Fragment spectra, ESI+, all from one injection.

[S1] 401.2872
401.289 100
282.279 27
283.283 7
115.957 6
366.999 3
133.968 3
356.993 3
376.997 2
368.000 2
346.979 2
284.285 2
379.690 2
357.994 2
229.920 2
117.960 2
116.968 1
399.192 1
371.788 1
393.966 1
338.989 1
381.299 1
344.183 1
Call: Ion formula probably C20H42NaO6+. This ion alone may not settle the call. Retention time: 5.7 min.

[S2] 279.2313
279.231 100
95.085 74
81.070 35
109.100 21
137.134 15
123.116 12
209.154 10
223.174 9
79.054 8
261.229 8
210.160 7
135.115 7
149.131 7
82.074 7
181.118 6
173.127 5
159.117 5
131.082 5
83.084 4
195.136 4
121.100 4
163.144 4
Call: Ion formula C18H31O2+; adduct and structure open. A better scan would help confirm this. Estimated probability 0.98. Retention time: 5.7 min.
Annotated peaks: 279.231 C18H31O2+ (precursor); 123.116 C9H15+; 121.100 C9H13+; 95.085 C7H11+; 83.084 C6H11+; 81.070 C6H9+; 79.054 C6H7+

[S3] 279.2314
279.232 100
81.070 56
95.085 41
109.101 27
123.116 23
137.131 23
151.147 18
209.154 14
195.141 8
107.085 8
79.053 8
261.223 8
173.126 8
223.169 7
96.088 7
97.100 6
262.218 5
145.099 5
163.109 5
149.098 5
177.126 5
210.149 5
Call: Ion formula C18H31O2+; adduct and structure open. Likely class: Fatty Acyls. Estimated probability 1.00. Retention time: 5.7 min.
Annotated peaks: 279.232 C18H31O2+ (precursor); 223.169 C14H23O2+ loss of C4H8; 209.154 C13H21O2+ loss of C5H10; 177.126 C12H17O+; 151.147 C11H19+; 123.116 C9H15+; 109.101 C8H13+; 107.085 C8H11+; 97.100 C7H13+; 95.085 C7H11+; 81.070 C6H9+
